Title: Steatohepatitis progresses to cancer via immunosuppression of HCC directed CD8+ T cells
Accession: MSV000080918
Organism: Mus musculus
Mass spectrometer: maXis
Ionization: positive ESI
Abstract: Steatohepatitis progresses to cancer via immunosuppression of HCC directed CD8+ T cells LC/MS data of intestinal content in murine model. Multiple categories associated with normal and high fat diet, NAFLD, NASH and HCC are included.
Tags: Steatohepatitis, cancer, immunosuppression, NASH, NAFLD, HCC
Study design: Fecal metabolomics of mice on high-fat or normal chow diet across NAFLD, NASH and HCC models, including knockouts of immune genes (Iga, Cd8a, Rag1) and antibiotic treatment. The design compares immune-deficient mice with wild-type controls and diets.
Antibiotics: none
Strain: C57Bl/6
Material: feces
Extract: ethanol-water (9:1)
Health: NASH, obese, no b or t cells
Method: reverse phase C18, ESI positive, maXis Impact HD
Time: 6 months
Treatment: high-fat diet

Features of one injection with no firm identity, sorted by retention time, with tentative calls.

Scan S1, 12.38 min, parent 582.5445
86.0976[3]
93.0673[3]
123.0415[3]
139.9655[4]
164.9213[12]
252.2685[11] "C17H34N+"
264.2719[100] "C18H34N+"
265.2740[15]
266.2784[6]
282.2801[20] "C18H36NO+"
283.2830[3]
423.3631[6]
486.4165[3]
546.5187[6]
547.5360[3]
564.5372[77] "C36H70NO3+ (H2O lost)"
565.5355[28]
566.5430[8]
567.5419[5]
580.2817[3]
Annotation: Tentatively the lipid Cer 36:1;O3 (C36H71NO4, [M+H]+). A better scan would help confirm this.

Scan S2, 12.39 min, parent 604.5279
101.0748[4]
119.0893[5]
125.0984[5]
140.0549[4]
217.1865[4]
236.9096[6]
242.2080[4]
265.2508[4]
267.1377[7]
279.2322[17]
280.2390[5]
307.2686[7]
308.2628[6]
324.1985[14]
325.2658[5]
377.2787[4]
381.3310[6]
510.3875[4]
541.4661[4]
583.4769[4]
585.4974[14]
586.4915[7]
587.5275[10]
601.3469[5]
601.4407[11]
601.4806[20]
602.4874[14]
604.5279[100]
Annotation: Tentative composition C36H71NNaO4+. Another ion of the same compound would help confirm this.

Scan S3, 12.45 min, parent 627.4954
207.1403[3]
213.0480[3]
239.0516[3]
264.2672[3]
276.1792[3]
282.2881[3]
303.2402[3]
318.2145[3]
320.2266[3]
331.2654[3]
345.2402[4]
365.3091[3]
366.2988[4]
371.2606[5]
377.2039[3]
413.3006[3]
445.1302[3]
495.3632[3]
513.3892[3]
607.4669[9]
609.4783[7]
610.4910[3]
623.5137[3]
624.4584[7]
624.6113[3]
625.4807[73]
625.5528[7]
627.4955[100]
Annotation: Tentative composition C40H67O5+. A better scan would help confirm this.

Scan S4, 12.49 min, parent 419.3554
123.0466[3]
150.0255[4]
153.0303[4]
153.0567[100] "C8H9O3+"
153.1123[6]
154.0599[8]
221.0579[4]
248.8835[3]
254.1413[3]
270.1987[3]
419.3534[80] "C27H47O3+ precursor"
Annotation: Tentative composition C27H47O3+. A better scan would help confirm this.

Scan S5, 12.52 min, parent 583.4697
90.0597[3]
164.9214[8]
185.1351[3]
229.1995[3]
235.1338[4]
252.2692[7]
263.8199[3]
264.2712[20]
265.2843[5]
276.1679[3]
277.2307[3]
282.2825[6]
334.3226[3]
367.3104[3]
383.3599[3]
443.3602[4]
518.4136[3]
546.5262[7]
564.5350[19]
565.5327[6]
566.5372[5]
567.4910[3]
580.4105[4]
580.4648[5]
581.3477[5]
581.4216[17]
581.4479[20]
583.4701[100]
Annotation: Tentative composition C36H64NaO4+. Another ion of the same compound would help confirm this.

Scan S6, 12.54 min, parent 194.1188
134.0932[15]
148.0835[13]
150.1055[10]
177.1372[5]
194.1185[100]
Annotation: Tentative composition C11H16NO2+.

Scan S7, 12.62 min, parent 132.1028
86.0967[100] "C5H12N+ (CH2O2 lost)"
132.1021[99] "C6H14NO2+ precursor"
Annotation: [M+H]+ of C6H13NO2; a weak lead is Leucine, CC(C)CC(N)C(=O)O or something close to it. Likely class: Carboxylic acids and derivatives. A better scan would help confirm this.
Candidates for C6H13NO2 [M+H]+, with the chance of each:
Leucine, CC(C)CC(N)C(=O)O: 60%
Isoleucine, CCC(C)C(N)C(=O)O: 5%
something else: 35%

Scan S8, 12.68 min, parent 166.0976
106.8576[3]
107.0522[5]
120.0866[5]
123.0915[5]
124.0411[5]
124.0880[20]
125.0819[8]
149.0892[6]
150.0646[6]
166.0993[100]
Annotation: Tentative composition C8H12N3O+. A better scan would help confirm this.

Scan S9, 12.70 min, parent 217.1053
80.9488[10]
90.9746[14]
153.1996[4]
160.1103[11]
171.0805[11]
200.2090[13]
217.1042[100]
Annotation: Reads as inorganic or metal-containing ion. A better scan would help confirm this.

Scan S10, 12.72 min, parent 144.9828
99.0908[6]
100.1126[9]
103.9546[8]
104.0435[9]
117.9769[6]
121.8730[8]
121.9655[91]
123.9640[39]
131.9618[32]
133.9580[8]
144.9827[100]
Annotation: Reads as inorganic or metal-containing ion.

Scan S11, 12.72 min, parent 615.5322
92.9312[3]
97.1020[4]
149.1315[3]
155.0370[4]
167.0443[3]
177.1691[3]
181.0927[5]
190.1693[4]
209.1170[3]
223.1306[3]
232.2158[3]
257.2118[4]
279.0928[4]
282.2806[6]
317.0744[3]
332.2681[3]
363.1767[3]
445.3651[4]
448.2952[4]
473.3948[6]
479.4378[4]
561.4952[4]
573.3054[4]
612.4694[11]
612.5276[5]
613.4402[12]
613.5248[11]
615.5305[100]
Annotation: Tentative composition C40H71O4+. A better scan would help confirm this.

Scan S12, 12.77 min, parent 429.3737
96.0850[2]
132.1541[2]
149.0941[5]
155.0115[2]
163.1152[2]
165.0912[24] "C10H13O2+"
166.0751[2]
175.1111[7] "C12H15O+"
177.0905[4] "C11H13O2+"
178.0954[3]
189.1306[2]
191.1069[2] "C12H15O2+"
202.1045[2]
205.1232[4] "C13H17O2+"
219.1358[4]
229.1595[2] "C16H21O+"
234.1624[2]
236.8000[2]
261.1882[4] "C17H25O2+"
291.2834[2]
317.2434[3]
386.8787[3]
387.3726[2]
400.8344[2]
411.3696[2]
427.2327[2]
427.3079[9]
429.3744[100] "C29H49O2+ precursor"
Annotation: Tentative composition C29H49O2+.

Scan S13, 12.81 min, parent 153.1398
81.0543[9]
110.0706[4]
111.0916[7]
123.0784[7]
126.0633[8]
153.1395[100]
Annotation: Tentative composition C9H17N2+.

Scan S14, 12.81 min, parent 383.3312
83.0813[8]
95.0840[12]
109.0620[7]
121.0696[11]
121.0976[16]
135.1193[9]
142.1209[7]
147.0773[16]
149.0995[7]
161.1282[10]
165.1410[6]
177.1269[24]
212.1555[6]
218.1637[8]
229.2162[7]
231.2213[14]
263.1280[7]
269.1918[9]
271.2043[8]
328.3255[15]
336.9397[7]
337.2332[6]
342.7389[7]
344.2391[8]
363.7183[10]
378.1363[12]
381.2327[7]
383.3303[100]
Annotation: Tentative composition C27H43O+. A better scan would help confirm this.

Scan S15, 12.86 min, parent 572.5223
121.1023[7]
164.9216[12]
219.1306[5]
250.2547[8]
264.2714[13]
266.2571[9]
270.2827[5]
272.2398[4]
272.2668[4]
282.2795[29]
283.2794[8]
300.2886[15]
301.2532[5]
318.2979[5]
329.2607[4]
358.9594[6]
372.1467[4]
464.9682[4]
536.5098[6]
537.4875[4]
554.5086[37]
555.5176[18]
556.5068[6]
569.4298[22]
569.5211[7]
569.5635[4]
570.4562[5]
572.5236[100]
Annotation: Tentative composition C34H70NO5+.

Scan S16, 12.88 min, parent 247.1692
89.9916[5]
124.0879[100] "C6H10N3+"
125.0884[6]
150.0676[6]
160.1150[5]
165.1093[7]
189.1163[7] "C10H13N4+ (C2H6N2 lost)"
191.0807[8]
191.1568[7]
201.1204[6]
205.1235[11]
206.0936[7]
Annotation: Ion formula C12H19N6+; adduct and structure open. A better scan would help confirm this.

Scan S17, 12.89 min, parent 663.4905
159.0385[2] "C3H8N2NaO4+"
165.1642[3] "C12H21+"
194.1287[3]
209.1831[2]
223.1306[3]
261.8466[3]
309.2751[3] "C18H38NaO2+"
334.2466[4]
421.2675[6] "C21H38N2NaO5+"
511.1596[3]
523.4721[20]
524.4714[4]
571.5123[5] "C33H67N2O5+ (C3HNaO2 lost)"
575.5388[3]
576.4608[5]
577.4574[4]
594.5013[4]
602.5381[4]
628.4642[3]
648.3444[3]
659.5482[5]
660.4351[6]
660.5161[9]
660.5575[11]
661.4266[6]
661.4890[6]
661.5280[9]
663.4921[100] "C36H68N2NaO7+ precursor"
Annotation: [M+Na]+ of C36H68N2O7; a weak lead is NAGlySer 15:0/16:0, CCCCCCCCCCCCCCC(=O)OC(CCCCCCCC)CCCCCCC(=O)NCC(=O)NC(CO)C(=O)O or something close to it. Another ion of the same compound would help confirm this.

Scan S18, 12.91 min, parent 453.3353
119.0863[2] "C9H11+"
134.9999[4]
137.0083[2]
187.0377[54] "C11H7O3+"
188.0394[10]
205.0131[3]
205.0486[3]
296.3042[3]
332.0298[3]
352.0312[2]
355.0598[3]
393.1624[2]
406.7839[3]
435.3703[2]
437.6964[3]
439.3825[2]
450.4836[2]
450.9919[2]
451.2170[2]
451.3506[2]
453.3344[100] "C30H45O3+ precursor"
Annotation: Tentative composition C30H45O3+. A better scan would help confirm this.

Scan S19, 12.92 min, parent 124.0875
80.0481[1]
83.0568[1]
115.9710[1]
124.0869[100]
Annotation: Tentative composition C6H10N3+. A better scan would help confirm this.
